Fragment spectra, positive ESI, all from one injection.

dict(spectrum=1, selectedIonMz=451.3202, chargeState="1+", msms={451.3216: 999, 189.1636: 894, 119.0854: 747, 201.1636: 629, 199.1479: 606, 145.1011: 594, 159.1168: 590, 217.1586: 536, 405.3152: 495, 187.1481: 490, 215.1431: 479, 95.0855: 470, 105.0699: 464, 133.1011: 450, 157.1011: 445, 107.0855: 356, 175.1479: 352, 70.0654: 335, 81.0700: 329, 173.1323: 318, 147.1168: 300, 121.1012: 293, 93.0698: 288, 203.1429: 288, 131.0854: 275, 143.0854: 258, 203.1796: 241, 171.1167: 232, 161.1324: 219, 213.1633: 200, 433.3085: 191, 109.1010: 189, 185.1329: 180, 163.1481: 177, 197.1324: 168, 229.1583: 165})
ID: Losses from the precursor: H2O to 433.3085, CH2O2 to 405.3152. Small ions: 173.1323 C13H17+, 171.1167 C13H15+, 163.1481 C12H19+, 161.1324 C12H17+, 159.1168 C12H15+, 157.1011 C12H13+, 147.1168 C11H15+, 145.1011 C11H13+, 143.0854 C11H11+, 133.1011 C10H13+, 131.0854 C10H11+, 121.1012 C9H13+, 119.0854 C9H11+, 109.1010 C8H13+, 107.0855 C8H11+, 105.0699 C8H9+, 95.0855 C7H11+, 93.0698 C7H9+, 81.0700 C6H9+, 70.0654 C4H8N+. No confident formula. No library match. Elutes at 278 s.

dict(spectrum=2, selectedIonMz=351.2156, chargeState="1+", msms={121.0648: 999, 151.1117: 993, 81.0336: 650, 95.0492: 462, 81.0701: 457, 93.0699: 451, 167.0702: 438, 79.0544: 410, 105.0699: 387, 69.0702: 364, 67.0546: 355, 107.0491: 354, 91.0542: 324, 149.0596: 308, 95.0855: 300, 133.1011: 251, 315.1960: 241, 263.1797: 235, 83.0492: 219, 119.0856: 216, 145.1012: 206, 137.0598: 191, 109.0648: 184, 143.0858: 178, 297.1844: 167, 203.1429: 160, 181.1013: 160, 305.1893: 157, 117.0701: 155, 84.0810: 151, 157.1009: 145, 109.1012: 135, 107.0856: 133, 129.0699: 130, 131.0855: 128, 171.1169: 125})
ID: Losses from the precursor: 3 H2O to 297.1844. Small ions: 171.1169 C13H15+, 157.1009 C12H13+, 151.1117 C10H15O+, 145.1012 C11H13+, 143.0858 C11H11+, 137.0598 C8H9O2+, 133.1011 C10H13+, 131.0855 C10H11+, 129.0699 C10H9+, 121.0648 C8H9O+, 119.0856 C9H11+, 117.0701 C9H9+, 109.1012 C8H13+, 109.0648 C7H9O+, 107.0856 C8H11+, 107.0491 C7H7O+, 105.0699 C8H9+, 95.0855 C7H11+, 95.0492 C6H7O+, 93.0699 C7H9+, 91.0542 C7H7+, 84.0810 C5H10N+, 83.0492 C5H7O+, 81.0701 C6H9+, 81.0336 C5H5O+, 79.0544 C6H7+, 69.0702 C5H9+, 67.0546 C5H7+. No confident formula. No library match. Elutes at 272 s.

dict(spectrum=3, selectedIonMz=286.2376, chargeState="1+", msms={286.2377: (999, "C16H32NO3+ (precursor)"), 105.0699: (250, "C8H9+"), 122.0963: (188, "C8H12N+"), 172.1118: 182, 240.1959: (109, "C14H26NO2+ (loss of C2H6O)"), 271.2140: 108, 58.0656: (91, "C3H8N+"), 100.0757: (89, "C5H10NO+"), 158.0814: (86, "C7H12NO3+"), 242.1903: 75, 173.1196: 73, 156.1020: (68, "C8H14NO2+"), 217.1095: 64, 244.1698: 49, 84.0808: (47, "C5H10N+"), 140.0705: (47, "C7H10NO2+"), 81.0700: (44, "C6H9+"), 165.0908: 40, 91.0541: (39, "C7H7+"), 116.0705: (37, "C5H10NO2+"), 71.0857: (37, "C5H11+"), 94.0651: (36, "C6H8N+"), 93.0699: (35, "C7H9+"), 79.0544: (35, "C6H7+"), 126.0913: (33, "C7H12NO+"), 156.1746: (32, "C10H22N+"), 166.0857: 32, 121.0647: (31, "C8H9O+"), 137.0963: (31, "C9H13O+"), 57.0703: (28, "C4H9+"), 130.0861: (28, "C6H12NO2+"), 148.0756: 25, 131.0854: (24, "C10H11+"), 119.0856: (24, "C9H11+"), 144.0808: 24, 69.0702: (23, "C5H9+")})
ID: Tentative composition C16H32NO3+. This scan alone may not settle the call. Elutes at 275 s.

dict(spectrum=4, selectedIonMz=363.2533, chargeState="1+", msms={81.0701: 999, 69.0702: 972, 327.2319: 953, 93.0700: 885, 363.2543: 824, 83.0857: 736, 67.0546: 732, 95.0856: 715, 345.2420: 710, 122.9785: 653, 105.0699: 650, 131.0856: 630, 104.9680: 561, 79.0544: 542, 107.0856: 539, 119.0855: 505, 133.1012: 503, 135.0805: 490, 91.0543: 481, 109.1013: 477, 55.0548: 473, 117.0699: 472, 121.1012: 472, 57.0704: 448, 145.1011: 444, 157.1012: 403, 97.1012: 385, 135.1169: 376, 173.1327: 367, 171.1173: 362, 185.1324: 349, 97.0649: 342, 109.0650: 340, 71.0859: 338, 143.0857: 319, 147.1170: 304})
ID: Losses from the precursor: H2O to 345.2420, 2 H2O to 327.2319. Small ions: 173.1327 C13H17+, 171.1173 C13H15+, 157.1012 C12H13+, 147.1170 C11H15+, 145.1011 C11H13+, 143.0857 C11H11+, 135.1169 C10H15+, 135.0805 C9H11O+, 133.1012 C10H13+, 131.0856 C10H11+, 121.1012 C9H13+, 119.0855 C9H11+, 117.0699 C9H9+, 109.1013 C8H13+, 109.0650 C7H9O+, 107.0856 C8H11+, 105.0699 C8H9+, 97.1012 C7H13+, 97.0649 C6H9O+, 95.0856 C7H11+, 93.0700 C7H9+, 91.0543 C7H7+, 83.0857 C6H11+, 81.0701 C6H9+, 79.0544 C6H7+, 71.0859 C5H11+, 69.0702 C5H9+, 67.0546 C5H7+, 57.0704 C4H9+. No confident formula. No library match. Elutes at 284 s.

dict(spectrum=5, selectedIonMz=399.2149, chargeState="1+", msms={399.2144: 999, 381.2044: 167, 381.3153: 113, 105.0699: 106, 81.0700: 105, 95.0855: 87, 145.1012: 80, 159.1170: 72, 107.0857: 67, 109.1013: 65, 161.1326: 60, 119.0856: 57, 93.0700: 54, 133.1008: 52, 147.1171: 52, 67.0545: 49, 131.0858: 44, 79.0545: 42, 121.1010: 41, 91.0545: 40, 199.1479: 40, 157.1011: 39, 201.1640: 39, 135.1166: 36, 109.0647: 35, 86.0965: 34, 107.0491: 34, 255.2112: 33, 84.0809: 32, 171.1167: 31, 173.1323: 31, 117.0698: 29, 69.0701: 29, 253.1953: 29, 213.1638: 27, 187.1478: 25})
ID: Losses from the precursor: H2O to 381.2044. Small ions: 173.1323 C13H17+, 171.1167 C13H15+, 161.1326 C12H17+, 159.1170 C12H15+, 157.1011 C12H13+, 147.1171 C11H15+, 145.1012 C11H13+, 135.1166 C10H15+, 133.1008 C10H13+, 131.0858 C10H11+, 121.1010 C9H13+, 119.0856 C9H11+, 117.0698 C9H9+, 109.1013 C8H13+, 109.0647 C7H9O+, 107.0857 C8H11+, 107.0491 C7H7O+, 105.0699 C8H9+, 95.0855 C7H11+, 93.0700 C7H9+, 91.0545 C7H7+, 86.0965 C5H12N+, 84.0809 C5H10N+, 81.0700 C6H9+, 79.0545 C6H7+, 69.0701 C5H9+, 67.0545 C5H7+. No confident formula. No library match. Elutes at 284 s.

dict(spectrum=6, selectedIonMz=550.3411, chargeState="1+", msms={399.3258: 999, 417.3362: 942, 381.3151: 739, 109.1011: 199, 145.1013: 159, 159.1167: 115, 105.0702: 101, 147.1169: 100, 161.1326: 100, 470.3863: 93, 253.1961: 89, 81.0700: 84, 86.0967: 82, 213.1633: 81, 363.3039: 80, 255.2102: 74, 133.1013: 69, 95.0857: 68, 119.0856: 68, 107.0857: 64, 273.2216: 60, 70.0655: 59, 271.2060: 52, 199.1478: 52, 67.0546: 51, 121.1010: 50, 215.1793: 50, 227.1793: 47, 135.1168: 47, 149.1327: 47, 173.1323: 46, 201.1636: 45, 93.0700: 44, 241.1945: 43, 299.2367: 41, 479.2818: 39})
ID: Ion formula C27H52NO8S+; adduct and structure open. Elutes at 273 s.

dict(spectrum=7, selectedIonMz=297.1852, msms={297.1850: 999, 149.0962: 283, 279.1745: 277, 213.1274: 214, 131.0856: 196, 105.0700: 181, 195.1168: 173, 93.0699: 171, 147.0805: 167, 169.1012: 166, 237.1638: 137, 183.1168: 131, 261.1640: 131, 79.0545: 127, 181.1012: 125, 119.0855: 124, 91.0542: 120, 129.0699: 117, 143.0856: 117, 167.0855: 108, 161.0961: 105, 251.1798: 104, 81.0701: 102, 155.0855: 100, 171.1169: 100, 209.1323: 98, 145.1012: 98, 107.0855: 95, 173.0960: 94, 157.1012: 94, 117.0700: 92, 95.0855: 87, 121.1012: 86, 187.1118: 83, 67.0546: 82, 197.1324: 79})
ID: The ion at 149.0962 would be the monomer if this is a proton-bound dimer. Losses from the precursor: H2O to 279.1745, 2 H2O to 261.1640, CH2O2 to 251.1798, C2H4O2 to 237.1638. Small ions: 171.1169 C13H15+, 169.1012 C13H13+, 157.1012 C12H13+, 155.0855 C12H11+, 149.0962 C10H13O+, 145.1012 C11H13+, 143.0856 C11H11+, 131.0856 C10H11+, 129.0699 C10H9+, 121.1012 C9H13+, 119.0855 C9H11+, 117.0700 C9H9+, 107.0855 C8H11+, 105.0700 C8H9+, 95.0855 C7H11+, 93.0699 C7H9+, 91.0542 C7H7+, 81.0701 C6H9+, 79.0545 C6H7+, 67.0546 C5H7+. No confident formula. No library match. Elutes at 287 s.

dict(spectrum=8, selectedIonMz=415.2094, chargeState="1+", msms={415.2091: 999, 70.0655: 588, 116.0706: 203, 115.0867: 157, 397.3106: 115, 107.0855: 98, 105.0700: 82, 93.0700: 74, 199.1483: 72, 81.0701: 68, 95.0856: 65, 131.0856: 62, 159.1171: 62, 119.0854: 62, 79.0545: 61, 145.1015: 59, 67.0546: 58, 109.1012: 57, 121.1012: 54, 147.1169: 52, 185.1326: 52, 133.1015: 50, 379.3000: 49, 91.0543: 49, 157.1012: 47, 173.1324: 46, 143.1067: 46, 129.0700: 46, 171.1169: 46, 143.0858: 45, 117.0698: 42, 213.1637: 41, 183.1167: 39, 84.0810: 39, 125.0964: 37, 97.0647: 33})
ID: Small ions: 173.1324 C13H17+, 171.1169 C13H15+, 159.1171 C12H15+, 157.1012 C12H13+, 147.1169 C11H15+, 145.1015 C11H13+, 143.1067 C8H15O2+, 143.0858 C11H11+, 133.1015 C10H13+, 131.0856 C10H11+, 129.0700 C10H9+, 125.0964 C8H13O+, 121.1012 C9H13+, 119.0854 C9H11+, 117.0698 C9H9+, 116.0706 C5H10NO2+, 115.0867 C5H11N2O+, 109.1012 C8H13+, 107.0855 C8H11+, 105.0700 C8H9+, 97.0647 C6H9O+, 95.0856 C7H11+, 93.0700 C7H9+, 91.0543 C7H7+, 84.0810 C5H10N+, 81.0701 C6H9+, 79.0545 C6H7+, 70.0655 C4H8N+, 67.0546 C5H7+. No confident formula. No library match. Elutes at 282 s.

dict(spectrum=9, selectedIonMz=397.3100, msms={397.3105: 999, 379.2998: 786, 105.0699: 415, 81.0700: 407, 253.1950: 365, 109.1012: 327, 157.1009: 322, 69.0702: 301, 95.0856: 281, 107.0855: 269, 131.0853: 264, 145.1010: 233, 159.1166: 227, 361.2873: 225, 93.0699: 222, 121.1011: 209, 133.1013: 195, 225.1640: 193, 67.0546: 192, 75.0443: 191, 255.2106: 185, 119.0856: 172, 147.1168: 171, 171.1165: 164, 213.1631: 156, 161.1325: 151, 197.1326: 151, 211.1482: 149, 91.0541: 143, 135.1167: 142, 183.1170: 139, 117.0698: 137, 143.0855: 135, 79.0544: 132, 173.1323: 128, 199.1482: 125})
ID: Losses from the precursor: H2O to 379.2998. Small ions: 173.1323 C13H17+, 171.1165 C13H15+, 161.1325 C12H17+, 159.1166 C12H15+, 157.1009 C12H13+, 147.1168 C11H15+, 145.1010 C11H13+, 143.0855 C11H11+, 135.1167 C10H15+, 133.1013 C10H13+, 131.0853 C10H11+, 121.1011 C9H13+, 119.0856 C9H11+, 117.0698 C9H9+, 109.1012 C8H13+, 107.0855 C8H11+, 105.0699 C8H9+, 95.0856 C7H11+, 93.0699 C7H9+, 91.0541 C7H7+, 81.0700 C6H9+, 79.0544 C6H7+, 75.0443 C3H7O2+, 69.0702 C5H9+, 67.0546 C5H7+. No confident formula. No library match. Elutes at 271 s.

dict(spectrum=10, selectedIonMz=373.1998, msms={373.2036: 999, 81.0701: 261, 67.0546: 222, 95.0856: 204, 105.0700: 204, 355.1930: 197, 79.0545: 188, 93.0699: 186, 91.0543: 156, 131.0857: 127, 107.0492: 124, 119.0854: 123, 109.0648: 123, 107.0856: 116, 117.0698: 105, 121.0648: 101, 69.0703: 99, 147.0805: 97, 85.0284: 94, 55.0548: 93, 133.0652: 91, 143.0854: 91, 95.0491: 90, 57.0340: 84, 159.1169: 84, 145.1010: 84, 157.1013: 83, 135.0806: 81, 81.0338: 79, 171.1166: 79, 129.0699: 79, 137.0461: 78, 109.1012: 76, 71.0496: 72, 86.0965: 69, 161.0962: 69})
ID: Small ions: 171.1166 C13H15+, 159.1169 C12H15+, 157.1013 C12H13+, 145.1010 C11H13+, 143.0854 C11H11+, 137.0461 C5H5N4O+, 135.0806 C9H11O+, 131.0857 C10H11+, 129.0699 C10H9+, 121.0648 C8H9O+, 119.0854 C9H11+, 117.0698 C9H9+, 109.1012 C8H13+, 109.0648 C7H9O+, 107.0856 C8H11+, 107.0492 C7H7O+, 105.0700 C8H9+, 95.0856 C7H11+, 95.0491 C6H7O+, 93.0699 C7H9+, 91.0543 C7H7+, 86.0965 C5H12N+, 85.0284 C4H5O2+, 81.0701 C6H9+, 81.0338 C5H5O+, 79.0545 C6H7+, 71.0496 C4H7O+, 69.0703 C5H9+, 67.0546 C5H7+. No confident formula. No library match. Elutes at 279 s.

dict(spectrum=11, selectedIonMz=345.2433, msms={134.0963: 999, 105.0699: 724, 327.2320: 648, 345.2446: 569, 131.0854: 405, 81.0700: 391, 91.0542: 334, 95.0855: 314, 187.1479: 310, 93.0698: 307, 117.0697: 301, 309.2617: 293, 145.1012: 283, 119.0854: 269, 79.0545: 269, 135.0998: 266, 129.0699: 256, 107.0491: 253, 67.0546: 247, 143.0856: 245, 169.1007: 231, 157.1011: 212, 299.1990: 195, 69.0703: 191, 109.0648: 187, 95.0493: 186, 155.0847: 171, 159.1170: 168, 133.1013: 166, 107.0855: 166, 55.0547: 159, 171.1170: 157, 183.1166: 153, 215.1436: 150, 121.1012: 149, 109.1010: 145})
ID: Losses from the precursor: H2O to 327.2320. Small ions: 171.1170 C13H15+, 169.1007 C13H13+, 159.1170 C12H15+, 157.1011 C12H13+, 145.1012 C11H13+, 143.0856 C11H11+, 134.0963 C9H12N+, 133.1013 C10H13+, 131.0854 C10H11+, 129.0699 C10H9+, 121.1012 C9H13+, 119.0854 C9H11+, 117.0697 C9H9+, 109.1010 C8H13+, 109.0648 C7H9O+, 107.0855 C8H11+, 107.0491 C7H7O+, 105.0699 C8H9+, 95.0855 C7H11+, 95.0493 C6H7O+, 93.0698 C7H9+, 91.0542 C7H7+, 81.0700 C6H9+, 79.0545 C6H7+, 69.0703 C5H9+, 67.0546 C5H7+, 55.0547 C4H7+. No confident formula. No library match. Elutes at 271 s.

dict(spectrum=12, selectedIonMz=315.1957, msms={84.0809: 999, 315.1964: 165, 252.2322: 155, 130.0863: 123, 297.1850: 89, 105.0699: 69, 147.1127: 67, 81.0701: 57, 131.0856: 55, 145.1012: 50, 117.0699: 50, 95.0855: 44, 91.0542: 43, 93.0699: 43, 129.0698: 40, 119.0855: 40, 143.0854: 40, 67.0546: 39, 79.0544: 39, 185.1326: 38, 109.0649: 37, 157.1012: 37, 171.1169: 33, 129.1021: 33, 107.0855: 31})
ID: Small ions: 145.1012 C11H13+, 131.0856 C10H11+, 105.0699 C8H9+, 84.0809 C5H10N+, 81.0701 C6H9+. No confident formula. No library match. Elutes at 280 s.

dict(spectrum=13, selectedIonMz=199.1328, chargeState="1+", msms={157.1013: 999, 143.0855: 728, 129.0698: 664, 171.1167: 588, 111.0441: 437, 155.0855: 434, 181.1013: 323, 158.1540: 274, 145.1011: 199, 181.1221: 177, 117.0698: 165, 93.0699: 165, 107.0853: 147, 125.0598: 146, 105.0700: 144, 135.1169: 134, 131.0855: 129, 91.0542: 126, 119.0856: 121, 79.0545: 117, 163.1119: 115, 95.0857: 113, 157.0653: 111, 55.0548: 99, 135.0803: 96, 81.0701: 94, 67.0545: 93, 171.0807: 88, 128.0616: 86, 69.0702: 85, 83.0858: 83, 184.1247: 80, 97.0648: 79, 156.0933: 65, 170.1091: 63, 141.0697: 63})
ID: Ion formula C11H19O3+; adduct and structure open. This scan alone may not settle the call. Elutes at 278 s.

dict(spectrum=14, selectedIonMz=317.1728, msms={299.2006: 999, 187.1482: (686, "C14H19+"), 317.1709: (641, "C17H26NaO4+ (precursor)"), 131.0856: (449, "C10H11+"), 105.0700: (389, "C8H9+"), 117.0699: (374, "C9H9+"), 145.1012: (317, "C11H13+"), 281.1901: 315, 93.0700: (300, "C7H9+"), 91.0543: (293, "C7H7+"), 119.0856: (288, "C9H11+"), 81.0701: (283, "C6H9+"), 87.0442: (267, "C4H7O2+"), 173.1326: (265, "C13H17+"), 169.1013: (250, "C13H13+"), 143.0858: (244, "C11H11+"), 129.0698: (226, "C10H9+"), 79.0545: (220, "C6H7+"), 133.1011: (217, "C10H13+"), 183.1170: (216, "C14H15+"), 271.2055: 215, 67.0546: (212, "C5H7+"), 95.0856: (196, "C7H11+"), 157.1011: (191, "C12H13+"), 107.0856: (187, "C8H11+"), 171.1168: (181, "C13H15+"), 175.1482: (180, "C13H19+"), 253.1953: 173, 159.1169: (170, "C12H15+"), 159.0807: (167, "C11H11O+"), 187.1121: (161, "C13H15O+"), 197.1327: (158, "C15H17+"), 121.1012: (157, "C9H13+"), 69.0703: (156, "C5H9+"), 147.0803: (153, "C10H11O+"), 185.1324: (153, "C14H17+")})
ID: Tentative composition C17H26NaO4+. Elutes at 287 s.

dict(spectrum=15, selectedIonMz=462.2668, msms={126.0220: (999, "C2H8NO3S+"), 337.2527: (855, "C24H33O+"), 462.2660: (754, "C26H40NO4S+ (precursor)"), 319.2421: (546, "C24H31+"), 209.1326: (440, "C16H17+"), 227.1434: (373, "C16H19O+"), 199.1480: (279, "C15H19+"), 208.0638: (270, "C7H14NO4S+"), 213.1637: (224, "C16H21+"), 159.1171: (217, "C12H15+"), 185.1326: (177, "C14H17+"), 227.1788: (172, "C17H23+"), 107.0857: (159, "C8H11+"), 145.1012: (150, "C11H13+"), 105.0700: (143, "C8H9+"), 95.0855: (141, "C7H11+"), 81.0701: (134, "C6H9+"), 157.1012: (123, "C12H13+"), 211.1483: (122, "C16H19+"), 131.0857: (121, "C10H11+"), 241.1954: (120, "C18H25+"), 133.1013: (114, "C10H13+"), 119.0857: (109, "C9H11+"), 225.1643: (104, "C17H21+"), 109.1012: (103, "C8H13+"), 93.0699: (96, "C7H9+"), 147.1170: (91, "C11H15+"), 183.1166: (91, "C14H15+"), 171.1169: (89, "C13H15+"), 161.1325: (81, "C12H17+"), 121.1011: (76, "C9H13+"), 295.2417: (71, "C22H31+"), 229.1590: (69, "C16H21O+"), 201.1636: (69, "C15H21+"), 143.0860: (68, "C11H11+"), 223.1487: (68, "C17H19+")})
ID: Tentative composition C26H40NO4S+. Elutes at 286 s.

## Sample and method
Source given for the study: environmental samples
Acquired on: Q Exactive
Preparation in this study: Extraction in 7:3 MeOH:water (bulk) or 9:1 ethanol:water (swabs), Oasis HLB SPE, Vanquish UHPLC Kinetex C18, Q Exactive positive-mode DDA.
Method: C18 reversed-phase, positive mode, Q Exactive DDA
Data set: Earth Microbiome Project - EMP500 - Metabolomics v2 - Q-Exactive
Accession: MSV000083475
